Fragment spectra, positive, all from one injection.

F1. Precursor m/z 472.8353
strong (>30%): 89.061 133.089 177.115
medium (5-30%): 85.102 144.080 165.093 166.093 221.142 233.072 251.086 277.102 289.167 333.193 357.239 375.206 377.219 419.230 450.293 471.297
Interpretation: Small ions: 89.061 C4H9O2+, 85.102 C6H13+. Often a marker: 89.061 (polyethylene glycol unit); isomers are possible. Formula: undetermined. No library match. tR 7.2 min.

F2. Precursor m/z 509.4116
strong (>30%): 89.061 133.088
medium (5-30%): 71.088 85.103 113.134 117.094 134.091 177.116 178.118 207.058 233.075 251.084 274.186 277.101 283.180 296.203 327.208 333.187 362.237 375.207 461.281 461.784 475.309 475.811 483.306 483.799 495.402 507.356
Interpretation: Best ion formula, uncertain: C27H57O8+. tR 7.4 min.
Structure candidates for C27H56O8 [M+H]+, most likely first: CCCCCCCCCCCCCOCCOCCOCCOCCOCCOCCOCCO (0.18); CC(C)CCCCCCCCCCOCCOCCOCCOCCOCCOCCOCCO (0.09); none of these (0.73)
Assigned peaks: 113.134 C8H17+; 85.103 C6H13+

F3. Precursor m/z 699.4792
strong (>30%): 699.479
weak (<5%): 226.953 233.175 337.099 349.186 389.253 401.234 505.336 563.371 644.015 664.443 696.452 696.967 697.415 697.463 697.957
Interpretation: Best ion formula, uncertain: C38H69NO8P+. What was isolated is the M+1 isotope of that ion. tR 9.0 min.

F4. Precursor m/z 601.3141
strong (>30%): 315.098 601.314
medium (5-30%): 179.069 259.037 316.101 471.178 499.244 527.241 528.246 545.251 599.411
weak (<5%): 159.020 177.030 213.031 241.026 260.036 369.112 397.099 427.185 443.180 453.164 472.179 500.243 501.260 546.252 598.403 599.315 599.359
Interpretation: C28H51NaO10P+; most likely C28H51O10P as [M+Na]+. No structure assigned. A better scan would help confirm this. tR 8.2 min.
Assigned peaks: 601.314 precursor; 545.251 C24H43NaO10P+; 527.241 C24H41NaO9P+; 471.178 C20H33NaO9P+; 443.180 C19H33NaO8P+; 427.185 C19H33NaO7P+; 369.112 C15H23NaO7P+

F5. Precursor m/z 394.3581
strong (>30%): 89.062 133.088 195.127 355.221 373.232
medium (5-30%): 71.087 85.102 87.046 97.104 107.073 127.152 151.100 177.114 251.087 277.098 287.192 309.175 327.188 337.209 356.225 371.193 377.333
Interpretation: Neutral losses: NH3 to 377.333. Small ions: 89.062 C4H9O2+, 85.102 C6H13+, 71.087 C5H11+. Often a marker: 89.062 (polyethylene glycol unit); isomers are possible. Formula: undetermined. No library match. tR 7.4 min.

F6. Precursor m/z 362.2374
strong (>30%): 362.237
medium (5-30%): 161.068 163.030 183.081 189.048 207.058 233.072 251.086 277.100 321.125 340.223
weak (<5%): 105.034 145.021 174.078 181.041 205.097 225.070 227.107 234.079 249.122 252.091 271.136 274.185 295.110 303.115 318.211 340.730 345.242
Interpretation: Probably not a sample metabolite as such: calcium adduct ion, CaC17H39N2OCl+. tR 7.3 min.

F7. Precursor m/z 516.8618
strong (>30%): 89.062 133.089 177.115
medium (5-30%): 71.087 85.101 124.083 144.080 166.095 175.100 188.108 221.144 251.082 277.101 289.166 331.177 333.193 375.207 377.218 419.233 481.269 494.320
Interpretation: Small ions: 89.062 C4H9O2+, 85.101 C6H13+, 71.087 C5H11+. Often a marker: 89.062 (polyethylene glycol unit); isomers are possible. Formula: undetermined. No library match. tR 7.2 min.

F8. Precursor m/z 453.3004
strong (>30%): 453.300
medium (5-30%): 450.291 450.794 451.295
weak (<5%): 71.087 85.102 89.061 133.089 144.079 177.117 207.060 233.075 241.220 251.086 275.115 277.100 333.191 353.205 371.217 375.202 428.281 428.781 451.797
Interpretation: Small ions: 89.061 C4H9O2+, 85.102 C6H13+, 71.087 C5H11+. Often a marker: 89.061 (polyethylene glycol unit); isomers are possible. Formula: undetermined. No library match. tR 7.1 min.

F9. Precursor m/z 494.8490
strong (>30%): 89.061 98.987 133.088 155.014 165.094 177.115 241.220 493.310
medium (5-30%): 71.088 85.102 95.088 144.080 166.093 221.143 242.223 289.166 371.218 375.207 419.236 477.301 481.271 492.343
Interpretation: Small ions: 95.088 C7H11+, 89.061 C4H9O2+, 85.102 C6H13+. Often a marker: 89.061 (polyethylene glycol unit); isomers are possible. Formula: undetermined. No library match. tR 7.1 min.

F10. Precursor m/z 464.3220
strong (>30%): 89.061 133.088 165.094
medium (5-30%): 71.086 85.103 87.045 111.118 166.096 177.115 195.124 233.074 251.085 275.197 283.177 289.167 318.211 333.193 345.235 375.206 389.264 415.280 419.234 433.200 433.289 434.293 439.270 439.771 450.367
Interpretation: Small ions: 111.118 C8H15+, 89.061 C4H9O2+, 87.045 C4H7O2+, 85.103 C6H13+, 71.086 C5H11+. Often a marker: 89.061 (polyethylene glycol unit); isomers are possible. Formula: undetermined. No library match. tR 7.3 min.

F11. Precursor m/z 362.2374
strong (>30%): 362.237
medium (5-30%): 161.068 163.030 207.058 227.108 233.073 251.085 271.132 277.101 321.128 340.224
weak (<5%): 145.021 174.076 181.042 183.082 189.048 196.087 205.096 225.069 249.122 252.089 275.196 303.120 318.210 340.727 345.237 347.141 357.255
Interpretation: Probably not a sample metabolite as such: calcium adduct ion, CaC17H39N2OCl+. tR 7.4 min.

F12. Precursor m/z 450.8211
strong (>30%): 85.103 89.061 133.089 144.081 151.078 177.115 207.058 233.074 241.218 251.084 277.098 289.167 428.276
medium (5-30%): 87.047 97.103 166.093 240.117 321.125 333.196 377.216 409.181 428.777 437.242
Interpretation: Small ions: 89.061 C4H9O2+, 85.103 C6H13+. Often a marker: 89.061 (polyethylene glycol unit); isomers are possible. Formula: undetermined. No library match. tR 7.2 min.

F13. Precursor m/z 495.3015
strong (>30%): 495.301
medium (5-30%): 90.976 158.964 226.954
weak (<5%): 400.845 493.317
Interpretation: Composition C29H45NaO3P+; not identified further. Another ion of the same compound would help confirm this. tR 9.3 min.

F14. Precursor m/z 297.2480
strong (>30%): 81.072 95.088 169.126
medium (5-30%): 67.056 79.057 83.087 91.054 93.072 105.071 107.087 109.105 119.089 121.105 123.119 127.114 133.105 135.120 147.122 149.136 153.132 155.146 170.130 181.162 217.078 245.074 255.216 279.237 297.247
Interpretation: Small ions: 83.087 C6H11+, 81.072 C6H9+, 67.056 C5H7+. Formula: undetermined. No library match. tR 7.0 min.

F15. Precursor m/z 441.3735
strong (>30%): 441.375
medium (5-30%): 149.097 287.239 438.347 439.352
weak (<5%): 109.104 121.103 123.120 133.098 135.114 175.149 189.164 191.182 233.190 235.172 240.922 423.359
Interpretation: Composition C30H49O2+; not identified further. tR 8.9 min.
Structure candidates for C30H48O2 [M+H]+, most likely first: 11-oxo-alpha-amyrin, CC1CCC2(C)CCC3(C)C(=CC(=O)C4C5(C)CCC(O)C(C)(C)C5CCC43C)C2C1C (0.20); 11-oxo-beta-amyrin, CC1(C)CCC2(C)CCC3(C)C(=CC(=O)C4C5(C)CCC(O)C(C)(C)C5CCC43C)C2C1 (0.03); none of these (0.77)
Assigned peaks: 441.375 precursor; 423.359 C30H47O+; 287.239 C20H31O+; 235.172 C15H23O2+; 233.190 C16H25O+; 191.182 C14H23+; 189.164 C14H21+; 175.149 C13H19+; 149.097 C10H13O+; 121.103 C9H13+

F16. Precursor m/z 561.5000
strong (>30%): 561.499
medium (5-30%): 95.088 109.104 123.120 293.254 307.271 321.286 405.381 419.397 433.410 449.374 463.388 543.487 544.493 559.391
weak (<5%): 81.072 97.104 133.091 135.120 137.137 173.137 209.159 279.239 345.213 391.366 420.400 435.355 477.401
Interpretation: Neutral losses: H2O to 543.487. Small ions: 81.072 C6H9+. Formula: undetermined. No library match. tR 6.8 min.

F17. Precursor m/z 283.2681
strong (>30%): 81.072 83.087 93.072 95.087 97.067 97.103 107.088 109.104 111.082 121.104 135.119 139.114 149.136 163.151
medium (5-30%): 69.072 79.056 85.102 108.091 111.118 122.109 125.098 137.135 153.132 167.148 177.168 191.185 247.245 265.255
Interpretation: Neutral losses: 2 H2O to 247.245. Small ions: 139.114 C9H15O+, 125.098 C8H13O+, 97.103 C7H13+, 97.067 C6H9O+, 95.087 C7H11+, 83.087 C6H11+, 81.072 C6H9+, 79.056 C6H7+, 69.072 C5H9+. Formula: undetermined. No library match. tR 7.2 min.

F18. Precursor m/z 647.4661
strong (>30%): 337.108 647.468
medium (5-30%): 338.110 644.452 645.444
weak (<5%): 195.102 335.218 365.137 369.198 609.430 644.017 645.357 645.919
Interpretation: Candidate ion formulas, none certain: C35H68O8P+ 0.25. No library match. tR 7.9 min.

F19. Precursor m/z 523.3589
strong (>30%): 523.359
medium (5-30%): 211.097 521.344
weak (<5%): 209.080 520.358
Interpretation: Best ion formula, uncertain: C28H52NaO7+. A better scan would help confirm this. tR 8.6 min.

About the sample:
Organism or sample type: Homo sapiens
MS platform: impact
Method: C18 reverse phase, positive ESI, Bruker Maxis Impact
Material: feces
Extract: methanol-water (1:1)
Clinical group: healthy
Study: SEED Grants - - Fecal
